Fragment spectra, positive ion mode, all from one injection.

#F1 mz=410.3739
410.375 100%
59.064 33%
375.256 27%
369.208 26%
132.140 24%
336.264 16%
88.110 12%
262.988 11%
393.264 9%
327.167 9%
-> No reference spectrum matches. No formula scored well. It comes off at 2.0 min.

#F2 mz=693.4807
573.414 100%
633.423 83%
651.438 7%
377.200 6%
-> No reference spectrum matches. Candidate ion formulas, none certain: C35H70N2O9P+ 0.12. It comes off at 2.2 min.

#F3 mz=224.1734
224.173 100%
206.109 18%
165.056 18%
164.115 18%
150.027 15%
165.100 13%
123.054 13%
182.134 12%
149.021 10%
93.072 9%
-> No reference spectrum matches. No formula scored well. Losses from the precursor: C3H9N to 165.100. It comes off at 2.4 min.

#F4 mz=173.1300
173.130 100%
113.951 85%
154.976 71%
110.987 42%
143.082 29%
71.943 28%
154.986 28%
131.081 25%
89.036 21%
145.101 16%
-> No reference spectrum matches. No formula scored well. Low-mass fragments fit 131.081 C5H11N2O2+. It comes off at 2.7 min.

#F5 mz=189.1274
189.129 100% C13H17O+ precursor
159.081 41% C11H11O+
133.099 33%
119.086 31% C9H11+
147.080 29% C10H11O+
131.080 14%
91.056 9%
88.110 9%
172.098 8%
105.076 6%
-> Ion C13H17O+, likely [M+H]+ of C13H16O; structure open. It comes off at 2.7 min.
Candidates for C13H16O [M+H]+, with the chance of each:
3-methyl-6-prop-2-enyl-2,3-dihydro-1H-inden-5-ol, C=CCc1cc2c(cc1O)C(C)CC2: 11%
something else: 89%

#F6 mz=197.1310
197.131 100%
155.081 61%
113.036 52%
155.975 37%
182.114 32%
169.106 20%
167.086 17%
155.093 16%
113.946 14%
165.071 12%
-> Ion formula probably C13H18Na+. Another ion of the same compound would help confirm this. Some main peaks are unassigned, so the spectrum may be mixed. It comes off at 2.7 min.

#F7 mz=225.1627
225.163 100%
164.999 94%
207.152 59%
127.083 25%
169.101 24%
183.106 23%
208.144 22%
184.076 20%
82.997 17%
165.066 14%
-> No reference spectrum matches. No formula scored well. Losses from the precursor: H2O to 207.152, C4H8 to 169.101. Low-mass fragments fit 169.101 C13H13+. It comes off at 2.7 min.

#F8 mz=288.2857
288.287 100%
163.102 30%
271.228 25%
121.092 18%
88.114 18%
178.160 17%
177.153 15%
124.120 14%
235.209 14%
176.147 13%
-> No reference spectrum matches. No formula scored well. It comes off at 2.7 min.

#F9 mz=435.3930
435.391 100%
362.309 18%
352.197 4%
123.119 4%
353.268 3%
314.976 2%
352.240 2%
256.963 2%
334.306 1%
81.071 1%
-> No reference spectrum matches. No formula scored well. Low-mass fragments fit 81.071 C6H9+. It comes off at 2.7 min.

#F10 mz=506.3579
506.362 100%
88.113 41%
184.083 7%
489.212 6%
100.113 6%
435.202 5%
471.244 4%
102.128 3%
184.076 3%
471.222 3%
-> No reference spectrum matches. No formula scored well. Low-mass fragments fit 102.128 C6H16N+, 100.113 C6H14N+. It comes off at 2.8 min.

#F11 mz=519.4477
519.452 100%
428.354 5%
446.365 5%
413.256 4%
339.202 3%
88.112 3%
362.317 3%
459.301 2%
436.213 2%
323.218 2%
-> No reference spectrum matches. No formula scored well. Low-mass fragments fit 88.112 C5H14N+. It comes off at 3.0 min.

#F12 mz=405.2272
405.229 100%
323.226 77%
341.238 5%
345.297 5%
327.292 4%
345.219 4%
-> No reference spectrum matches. Candidate ion formulas, none certain: C24H29N4O2+ 0.13. It comes off at 3.1 min.

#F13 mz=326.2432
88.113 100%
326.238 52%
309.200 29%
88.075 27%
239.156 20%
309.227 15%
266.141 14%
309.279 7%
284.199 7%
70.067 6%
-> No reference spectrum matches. Candidate ion formulas, none certain: C17H32N3O3+ 0.10. Low-mass fragments fit 88.113 C5H14N+, 88.075 C4H10NO+. It comes off at 3.4 min.

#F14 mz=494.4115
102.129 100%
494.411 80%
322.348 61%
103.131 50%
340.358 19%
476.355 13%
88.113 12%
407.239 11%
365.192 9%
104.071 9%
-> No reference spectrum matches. No formula scored well. Low-mass fragments fit 104.071 C4H10NO2+, 102.129 C6H16N+, 88.113 C5H14N+. It comes off at 3.8 min.

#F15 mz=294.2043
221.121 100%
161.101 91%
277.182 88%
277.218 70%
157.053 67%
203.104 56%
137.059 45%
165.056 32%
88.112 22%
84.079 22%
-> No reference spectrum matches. No formula scored well. Low-mass fragments fit 88.112 C5H14N+. It comes off at 3.9 min.

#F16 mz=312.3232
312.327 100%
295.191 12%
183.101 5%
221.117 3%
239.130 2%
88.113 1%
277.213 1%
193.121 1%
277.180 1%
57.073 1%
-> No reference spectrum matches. No formula scored well. Low-mass fragments fit 88.113 C5H14N+. It comes off at 4.4 min.

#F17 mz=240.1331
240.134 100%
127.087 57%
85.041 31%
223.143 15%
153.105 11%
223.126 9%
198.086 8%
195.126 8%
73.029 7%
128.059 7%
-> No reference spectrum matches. No formula scored well. Losses from the precursor: C3H6 to 198.086. Low-mass fragments fit 127.087 C6H11N2O+, 73.029 C3H5O2+. It comes off at 5.0 min.

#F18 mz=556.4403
556.444 100% C28H62NO9+ precursor
371.227 32% C16H35O9+
539.412 11% C28H59O9+
133.085 5% C6H13O3+
177.112 5% C8H17O4+
371.206 5%
89.062 3%
327.195 2%
-> [M+NH4]+ of C28H58O9; a weak lead is Octaethylene glycol monododecyl ether, CCCCCCCCCCCCOCCOCCOCCOCCOCCOCCOCCOCCO or something close to it. It comes off at 5.0 min.
Candidates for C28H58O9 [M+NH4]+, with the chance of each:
Octaethylene glycol monododecyl ether, CCCCCCCCCCCCOCCOCCOCCOCCOCCOCCOCCOCCO: 41%
something else: 59%

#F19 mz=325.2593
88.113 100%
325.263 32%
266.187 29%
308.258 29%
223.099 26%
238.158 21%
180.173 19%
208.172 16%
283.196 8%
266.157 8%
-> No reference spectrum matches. No formula scored well. Losses from the precursor: C3H9N to 266.187. Low-mass fragments fit 88.113 C5H14N+. It comes off at 5.2 min.

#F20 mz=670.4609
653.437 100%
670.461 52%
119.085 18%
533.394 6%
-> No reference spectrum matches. Candidate ion formulas, none certain: C35H64N3O9+ 0.49. Losses from the precursor: NH3 to 653.437. It comes off at 5.3 min.

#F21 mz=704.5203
704.522 100% C38H75NO8P+ precursor
184.073 28% C5H15NO4P+
575.503 11% C37H67O4+
-> Ion C38H75NO8P+, likely [M+H]+ of C38H74NO8P; structure open. It comes off at 5.6 min.

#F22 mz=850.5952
850.594 100% C48H85NO9P+ precursor
184.073 12% C5H15NO4P+
749.525 10% C47H74O5P+
792.581 9%
385.275 2% C25H37O3+
665.545 2%
626.534 2% C37H72NO6+
386.276 1%
748.532 1%
364.257 1%
-> Ion C48H85NO9P+, likely [M+H]+ of C48H84NO9P; structure open. It comes off at 6.5 min.

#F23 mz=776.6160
635.537 100% C36H76O6P+
386.278 50%
387.280 36%
391.278 28%
385.273 26%
390.276 16% C20H41NO4P+
392.283 13%
184.073 12% C5H15NO4P+
-> Ion formula probably C43H87NO8P+. Another ion of the same compound would help confirm this. It comes off at 6.6 min.

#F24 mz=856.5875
856.580 100% C48H84NNaO8P+ precursor
797.507 16% C45H75NaO8P+
673.516 13%
651.531 1%
-> Ion C48H84NNaO8P+, likely [M+Na]+ of C48H84NO8P; structure open. Class: Glycerophospholipids. It comes off at 6.7 min.

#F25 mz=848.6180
848.613 100% C49H87NO8P+ precursor
761.588 12%
184.073 12% C5H15NO4P+
789.476 2%
760.584 2%
-> Ion C49H87NO8P+, likely [M+H]+ of C49H86NO8P; structure open. It comes off at 7.0 min.

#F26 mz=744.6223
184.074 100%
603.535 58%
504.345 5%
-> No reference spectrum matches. Candidate ion formulas, none certain: C43H87NO6P+ 0.25. It comes off at 7.1 min.

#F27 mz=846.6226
788.614 100% C44H87NO8P+
661.612 31% C43H81O4+
184.073 10% C5H15NO4P+
705.579 5% C40H82O7P+
-> Probably PS 40:1, C46H88NO10P, as [M+H]+. It comes off at 7.5 min.

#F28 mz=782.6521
641.586 100% C43H77O3+
390.309 23%
391.312 15%
389.306 12% C25H41O3+
393.296 10%
392.292 7%
394.299 6%
602.588 4% C40H76NO2+
723.493 4%
-> The ion is C46H88NO8+. A better scan would help confirm this. It comes off at 7.7 min.

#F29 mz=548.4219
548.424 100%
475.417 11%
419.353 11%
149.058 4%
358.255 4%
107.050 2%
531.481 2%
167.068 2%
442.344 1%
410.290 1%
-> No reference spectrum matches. No formula scored well. Low-mass fragments fit 107.050 C7H7O+. It comes off at 8.5 min.

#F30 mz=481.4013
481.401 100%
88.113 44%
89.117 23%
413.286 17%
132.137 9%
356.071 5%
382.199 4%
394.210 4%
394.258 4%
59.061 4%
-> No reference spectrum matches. No formula scored well. Low-mass fragments fit 132.137 C7H18NO+, 88.113 C5H14N+, 59.061 C2H7N2+. It comes off at 8.6 min.

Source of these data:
Sample origin: Mus musculus
This injection: health: control; material: retina; genotype: db/m; enos background: +/+
Project: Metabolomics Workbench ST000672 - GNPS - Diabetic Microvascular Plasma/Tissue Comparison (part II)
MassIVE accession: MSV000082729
